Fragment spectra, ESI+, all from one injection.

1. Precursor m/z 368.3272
368.3274 = 100 precursor; 308.2949 = 37 C20H38NO+ (loss of CH4N2O); 309.2981 = 5; 309.2794 = 1; 350.3170 = 1
Annotation?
Tentative composition C21H42N3O2+. A better scan would help confirm this. RT 7.2 min.

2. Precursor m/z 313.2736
313.2741 = 100 precursor; 109.1014 = 11 C8H13+; 123.0806 = 8 C8H11O+ (loss of C11H26O2); 125.0961 = 8 C8H13O+ (loss of C11H24O2); 155.0469 = 7; 181.0838 = 6; 169.0862 = 6; 135.1169 = 5 C10H15+ (loss of C9H22O3); 123.1169 = 5 C9H15+ (loss of C10H22O3); 121.1013 = 5 C9H13+ (loss of C10H24O3); 153.1275 = 5 C10H17O+ (loss of C9H20O2); 211.1098 = 4; 279.2324 = 4 C18H31O2+ (loss of CH6O); 109.0648 = 3 C7H9O+; 113.0598 = 3 C6H9O2+; 137.0960 = 3 C9H13O+ (loss of C10H24O2); 151.1483 = 3 C11H19+ (loss of C8H18O3); 101.0598 = 3 C5H9O2+
Best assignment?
Tentative composition C19H37O3+. RT 7.3 min.

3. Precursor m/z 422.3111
227.1644 = 100 C13H23O3+ (loss of C8H21NO4); 153.1275 = 30 C10H17O+; 171.1381 = 17 C10H19O2+; 245.1750 = 12 C13H25O4+ (loss of C8H19NO3); 135.1169 = 10 C10H15+; 228.1679 = 9; 117.0547 = 6 C5H9O3+; 125.0962 = 5 C8H13O+; 143.1068 = 4 C8H15O2+; 123.0803 = 3; 107.0856 = 2; 159.0654 = 2; 217.1436 = 2; 115.0754 = 1; 113.0597 = 1; 154.1308 = 1; 109.1013 = 1; 101.0598 = 1
Which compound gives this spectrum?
Tentative composition C21H44NO7+. RT 7.3 min.

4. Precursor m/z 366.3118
306.2792 = 100 C20H36NO+ (loss of CH4N2O); 366.3116 = 24 precursor; 307.2824 = 12
Annotation?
C21H40N3O2+; most likely C21H39N3O2 as [M+H]+. No structure assigned. RT 6.9 min.
Structure candidates for C21H39N3O2 [M+H]+, most likely first: C=C(CCC(C)C)C1CCC(C)(O)C2CCC(O)(CCNC(=N)N)C2C1 (in silico) (8%) | 2-[2-(carbamoylamino)ethenyl]octadec-9-enamide, CCCCCCCCC=CCCCCCCC(C=CNC(N)=O)C(N)=O (3%) | none of these (89%)

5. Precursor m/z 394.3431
394.3433 = 100 precursor; 334.3108 = 40 C22H40NO+ (loss of CH4N2O); 335.3141 = 5; 123.0805 = 1
Annotation?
Tentative composition C23H44N3O2+. RT 7.3 min.
Structure candidates for C23H43N3O2 [M+H]+, most likely first: CCCCCCCCC(CCCC(=CC(=O)O)CN=C(N)N)C1CCCCC1 (20%) | none of these (80%)

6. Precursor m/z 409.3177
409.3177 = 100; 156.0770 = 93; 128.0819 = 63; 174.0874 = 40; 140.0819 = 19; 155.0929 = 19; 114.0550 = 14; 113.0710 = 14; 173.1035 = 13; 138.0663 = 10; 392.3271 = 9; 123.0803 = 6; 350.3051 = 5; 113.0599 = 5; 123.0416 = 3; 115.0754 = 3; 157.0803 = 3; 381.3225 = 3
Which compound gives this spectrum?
Formula candidates: C22H41N4O3+, score 0.90. Top candidate: [M+H]+ of C22H40N4O3. If C22H41N4O3+: peaks explained: 174.0874 C6H12N3O3+, 173.1035 C6H13N4O2+, 156.0770 C6H10N3O2+, 155.0929 C6H11N4O+, 140.0819 C6H10N3O+, 138.0663 C6H8N3O+, 128.0819 C5H10N3O+, 123.0803 C8H11O+, 114.0550 C5H8NO2+, 113.0710 C5H9N2O+, 113.0599 C6H9O2+. RT 7.1 min.

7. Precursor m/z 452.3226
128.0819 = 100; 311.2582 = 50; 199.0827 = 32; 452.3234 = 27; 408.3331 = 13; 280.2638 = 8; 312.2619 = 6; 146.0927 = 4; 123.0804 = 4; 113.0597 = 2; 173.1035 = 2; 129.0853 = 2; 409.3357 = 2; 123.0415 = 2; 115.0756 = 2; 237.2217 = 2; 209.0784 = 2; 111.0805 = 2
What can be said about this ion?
Neutral losses: CO2 to 408.3331. Low-mass fragments fit 128.0819 C5H10N3O+. RT 6.9 min.

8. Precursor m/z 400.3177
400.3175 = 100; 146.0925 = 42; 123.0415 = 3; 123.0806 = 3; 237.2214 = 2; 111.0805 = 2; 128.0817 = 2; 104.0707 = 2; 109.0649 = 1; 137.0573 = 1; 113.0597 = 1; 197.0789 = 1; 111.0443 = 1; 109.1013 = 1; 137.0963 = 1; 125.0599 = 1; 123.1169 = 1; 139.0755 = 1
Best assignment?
Formula candidates: C21H42N3O4+, score 0.14. Low-mass fragments fit 146.0925 C5H12N3O2+, 123.0806 C8H11O+. RT 7.0 min.

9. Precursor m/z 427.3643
427.3645 = 100 precursor; 410.3380 = 15 C23H44N3O3+ (loss of NH3); 172.1081 = 11 C7H14N3O2+; 368.3160 = 6 C22H42NO3+ (loss of CH5N3); 411.3410 = 2; 130.0863 = 2 C6H12NO2+; 367.3320 = 1 C22H43N2O2+ (loss of CH4N2O); 115.0866 = 1 C5H11N2O+; 173.0921 = 1 C7H13N2O3+; 112.0870 = 1 C5H10N3+; 395.3386 = 1 C22H43N4O2+ (loss of CH4O); 369.3196 = 1
What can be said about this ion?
[M+H]+ of C23H46N4O3; probably CCCCCCCCCCCCCCCC(=O)NC(CCCN=C(N)N)C(=O)OC or a near isomer. RT 7.2 min.
Structure candidates for C23H46N4O3 [M+H]+, most likely first: CCCCCCCCCCCCCCCC(=O)NC(CCCN=C(N)N)C(=O)OC (74%) | none of these (26%)

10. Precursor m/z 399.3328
399.3333 = 100 precursor; 382.3067 = 17 C21H40N3O3+ (loss of NH3); 172.1082 = 12 C7H14N3O2+; 340.2850 = 7 C20H38NO3+ (loss of CH5N3); 146.0925 = 3 C5H12N3O2+; 383.3101 = 3; 130.0864 = 2 C6H12NO2+; 339.3009 = 2 C20H39N2O2+ (loss of CH4N2O); 115.0866 = 1 C5H11N2O+; 341.2882 = 1; 112.0869 = 1 C5H10N3+; 367.3074 = 1 C20H39N4O2+ (loss of CH4O); 173.0925 = 1 C7H13N2O3+; 357.3121 = 1; 123.0805 = 1
Annotation?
Tentatively CCCCCCCCCCCCCC(=O)NC(CCCN=C(N)N)C(=O)OC or a related isomer (C21H42N4O3, [M+H]+). RT 6.7 min.
Structure candidates for C21H42N4O3 [M+H]+, most likely first: CCCCCCCCCCCCCC(=O)NC(CCCN=C(N)N)C(=O)OC (63%) | none of these (37%)

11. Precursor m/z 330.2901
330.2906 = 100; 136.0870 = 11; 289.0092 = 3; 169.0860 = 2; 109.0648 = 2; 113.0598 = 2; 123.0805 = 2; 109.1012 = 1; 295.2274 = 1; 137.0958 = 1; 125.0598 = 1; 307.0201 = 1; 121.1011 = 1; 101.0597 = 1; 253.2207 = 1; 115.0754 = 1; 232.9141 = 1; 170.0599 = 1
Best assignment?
Low-mass fragments fit 136.0870 C7H10N3+, 125.0598 C7H9O2+, 123.0805 C8H11O+, 121.1011 C9H13+, 115.0754 C6H11O2+, 113.0598 C6H9O2+, 109.1012 C8H13+, 109.0648 C7H9O+, 101.0597 C5H9O2+. RT 6.9 min.

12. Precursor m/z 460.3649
460.3651 = 100 precursor; 401.3167 = 20 C25H41N2O2+ (loss of CH5N3); 443.3384 = 13 C26H43N4O2+ (loss of NH3); 425.3281 = 6 C26H41N4O+ (loss of H2O + NH3); 383.3060 = 6 C25H39N2O+ (loss of CH7N3O); 402.3201 = 3; 444.3419 = 2; 426.3307 = 1; 123.0805 = 1 C8H11O+; 384.3103 = 1; 442.3544 = 1; 115.0756 = 1; 190.0977 = 1
Best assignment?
Tentative composition C26H46N5O2+. RT 7.0 min.

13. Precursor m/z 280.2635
280.2638 = 100 precursor; 240.2689 = 17; 112.0757 = 6 C6H10NO+ (loss of C12H24); 239.1169 = 5; 225.1022 = 5; 123.0804 = 4 C8H11O+ (loss of C10H23N); 239.0896 = 3; 260.2280 = 3; 260.2108 = 3; 239.2056 = 2; 137.0961 = 2 C9H13O+ (loss of C9H21N); 235.1332 = 2; 215.9368 = 2; 109.1011 = 2 C8H13+ (loss of C10H21NO); 193.1220 = 2; 188.1069 = 1; 253.2210 = 1; 157.0179 = 1
Identity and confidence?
C18H34NO+; most likely C18H33NO as [M+H]+. No structure assigned. RT 6.8 min.

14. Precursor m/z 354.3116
354.3119 = 100 precursor; 280.2638 = 59 C18H34NO+ (loss of C2H6N2O); 294.2794 = 44 C19H36NO+ (loss of CH4N2O); 322.2856 = 18 C19H36N3O+ (loss of CH4O); 308.9002 = 7; 281.2671 = 6; 295.2824 = 4; 123.0805 = 4 C8H11O+; 323.2889 = 4; 336.3013 = 3 C20H38N3O+ (loss of H2O); 109.1014 = 2; 137.0961 = 2; 111.0440 = 1; 123.0416 = 1; 313.1915 = 1; 331.9166 = 1; 258.8626 = 1; 115.0753 = 1
Annotation?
C20H40N3O2+; most likely C20H39N3O2 as [M+H]+. No structure assigned. RT 7.1 min.

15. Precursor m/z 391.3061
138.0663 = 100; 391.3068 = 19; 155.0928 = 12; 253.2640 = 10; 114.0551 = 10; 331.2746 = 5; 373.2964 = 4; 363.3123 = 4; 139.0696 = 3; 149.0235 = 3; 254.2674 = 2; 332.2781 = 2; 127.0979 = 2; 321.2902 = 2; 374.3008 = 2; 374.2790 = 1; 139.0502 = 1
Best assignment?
Formula candidates: C22H39N4O2+, score 0.86. Top candidate: [M+H]+ of C22H38N4O2. If C22H39N4O2+: peaks explained: 373.2964 C22H37N4O+, 331.2746 C21H35N2O+, 253.2640 C16H33N2+, 155.0928 C6H11N4O+, 138.0663 C6H8N3O+, 114.0551 C5H8NO2+. RT 6.8 min.

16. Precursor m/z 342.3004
279.2321 = 100 C18H31O2+ (loss of C2H9NO); 123.0808 = 66 C8H11O+; 109.1013 = 49 C8H13+; 297.2429 = 40 C18H33O3+ (loss of C2H7N); 149.1325 = 34 C11H17+ (loss of C9H23NO3); 123.1170 = 28 C9H15+; 296.3061 = 28; 113.0597 = 27 C6H9O2+; 121.1014 = 24 C9H13+; 111.0806 = 24 C7H11O+; 169.0862 = 21 C9H13O3+ (loss of C11H27N); 261.2220 = 20 C18H29O+ (loss of C2H11NO2); 109.0648 = 20 C7H9O+; 137.0962 = 19 C9H13O+; 123.0416 = 18; 139.0757 = 18 C8H11O2+; 101.0597 = 17 C5H9O2+; 107.0854 = 16 C8H11+
What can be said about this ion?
C20H40NO3+; most likely C20H36O3 as [M+NH4]+. No structure assigned. RT 7.3 min.

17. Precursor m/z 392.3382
333.2903 = 100 C21H37N2O+ (loss of CH5N3); 392.3385 = 33 precursor; 334.2937 = 14; 375.3121 = 10 C22H39N4O+ (loss of NH3); 113.0598 = 7; 123.0806 = 5 C8H11O+; 101.0598 = 5; 138.0662 = 5 C6H8N3O+; 149.0235 = 4; 109.0648 = 3; 346.1549 = 3; 111.0805 = 3; 279.0765 = 2; 290.2845 = 2; 333.2570 = 2; 169.0859 = 2; 376.3161 = 2; 351.1411 = 2
What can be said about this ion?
Tentative composition C22H42N5O+. RT 6.9 min.

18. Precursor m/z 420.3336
420.3337 = 100 precursor; 361.2854 = 51 C22H37N2O2+ (loss of CH5N3); 403.3068 = 10 C23H39N4O2+ (loss of NH3); 362.2893 = 5; 101.0599 = 5 C5H9O2+; 334.9924 = 4; 123.0805 = 4 C8H11O+; 113.0599 = 3 C6H9O2+; 115.0755 = 3 C6H11O2+; 289.0097 = 3; 290.0126 = 3; 109.0651 = 2; 361.3083 = 2; 404.3098 = 2; 333.9888 = 2; 335.9854 = 2; 139.1119 = 2; 111.0805 = 2
What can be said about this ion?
Tentative composition C23H42N5O2+. RT 7.1 min.

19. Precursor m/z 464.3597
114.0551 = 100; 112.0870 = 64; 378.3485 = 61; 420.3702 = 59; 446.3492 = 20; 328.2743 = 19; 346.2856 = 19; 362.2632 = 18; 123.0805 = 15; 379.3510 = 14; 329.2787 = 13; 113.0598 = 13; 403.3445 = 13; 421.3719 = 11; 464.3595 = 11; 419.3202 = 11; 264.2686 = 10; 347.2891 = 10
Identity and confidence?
Formula candidates: C25H46N5O3+, score 0.76. Top candidate: [M+H]+ of C25H45N5O3. If C25H46N5O3+: main product ions: 446.3492 C25H44N5O2+, 420.3702 C24H46N5O+, 403.3445 C24H43N4O+, 378.3485 C23H44N3O+, 346.2856 C21H36N3O+, 328.2743 C21H34N3+, 264.2686 C18H34N+, 123.0805 C8H11O+, 114.0551 C5H8NO2+, 113.0598 C6H9O2+, 112.0870 C5H10N3+. Neutral losses: H2O to 446.3492, CO2 to 420.3702. RT 7.1 min.

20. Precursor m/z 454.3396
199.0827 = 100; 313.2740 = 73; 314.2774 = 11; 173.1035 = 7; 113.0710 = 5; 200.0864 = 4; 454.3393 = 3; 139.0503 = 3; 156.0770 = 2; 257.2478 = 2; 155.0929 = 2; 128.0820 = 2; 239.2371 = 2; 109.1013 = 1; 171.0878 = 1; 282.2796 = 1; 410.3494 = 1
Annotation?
Formula candidates: C23H44N5O4+, score 0.50. Top candidate: [M+H]+ of C23H43N5O4. If C23H44N5O4+: fragment formulas: 313.2740 C19H37O3+, 199.0827 C7H11N4O3+, 173.1035 C6H13N4O2+, 113.0710 C5H9N2O+. RT 7.1 min.

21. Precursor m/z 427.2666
427.2671 = 100 precursor; 267.1570 = 14 C13H24NaO4+ (loss of C8H16O3); 183.0994 = 2 C8H16NaO3+; 268.1602 = 1; 410.3381 = 1
Identity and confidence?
Tentative composition C21H40NaO7+. RT 7.2 min.

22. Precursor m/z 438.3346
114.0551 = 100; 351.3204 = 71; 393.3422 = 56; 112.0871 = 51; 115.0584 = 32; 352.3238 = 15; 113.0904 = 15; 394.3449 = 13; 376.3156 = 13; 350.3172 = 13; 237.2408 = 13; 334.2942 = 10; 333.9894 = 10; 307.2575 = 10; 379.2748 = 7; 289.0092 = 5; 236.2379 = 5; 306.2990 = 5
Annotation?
Low-mass fragments fit 114.0551 C5H8NO2+, 112.0871 C5H10N3+. RT 6.5 min.

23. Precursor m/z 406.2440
227.1646 = 100 C13H23O3+ (loss of C6H13NO5); 305.2588 = 63; 153.1275 = 44 C10H17O+; 123.0806 = 29 C8H11O+; 135.1169 = 27 C10H15+; 171.1381 = 25 C10H19O2+; 228.1676 = 25; 117.0546 = 21 C5H9O3+; 113.0598 = 20 C6H9O2+; 115.0754 = 20 C6H11O2+; 111.0805 = 19 C7H11O+; 406.2441 = 14 precursor; 169.0862 = 13 C9H13O3+; 125.0960 = 13 C8H13O+; 107.0856 = 13 C8H11+; 348.2641 = 12; 365.1933 = 11; 101.0598 = 11 C5H9O2+
Annotation?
Tentative composition C19H36NO8+. A better scan would help confirm this. RT 7.3 min.

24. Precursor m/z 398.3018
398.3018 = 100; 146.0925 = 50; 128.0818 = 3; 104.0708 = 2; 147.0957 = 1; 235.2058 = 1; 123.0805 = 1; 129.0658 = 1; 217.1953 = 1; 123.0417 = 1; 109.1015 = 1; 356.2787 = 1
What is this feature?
Formula candidates: C21H40N3O4+, score 0.84. Top candidate: [M+H]+ of C21H39N3O4. If C21H40N3O4+: fragment formulas: 146.0925 C5H12N3O2+, 128.0818 C5H10N3O+. RT 6.6 min.

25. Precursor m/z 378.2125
115.0754 = 100 C6H11O2+; 141.0910 = 99 C8H13O2+; 101.0598 = 94 C5H9O2+; 123.0805 = 89 C8H11O+; 113.0598 = 88 C6H9O2+; 131.0703 = 65 C6H11O3+; 378.2145 = 62 precursor; 337.1049 = 60; 142.0992 = 60; 111.0805 = 54 C7H11O+; 109.0648 = 41 C7H9O+; 137.0960 = 39 C9H13O+; 125.0599 = 33 C7H9O2+; 155.1069 = 32 C9H15O2+; 121.1012 = 32 C9H13+; 139.0754 = 26 C8H11O2+; 337.1620 = 23; 169.0856 = 23 C9H13O3+
Best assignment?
Tentative composition C17H32NO8+. RT 6.9 min.

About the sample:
Organism or sample type: Pseudomonas sp. GV058
MS platform: Q Exactive
Strain: Pseudomonas sp. GV058
Material: culture supernatant
Method: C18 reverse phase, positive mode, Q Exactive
Medium: R2A
Extract: methanol-water (1:1)
Dataset: Populus trees 153 microbial isolates
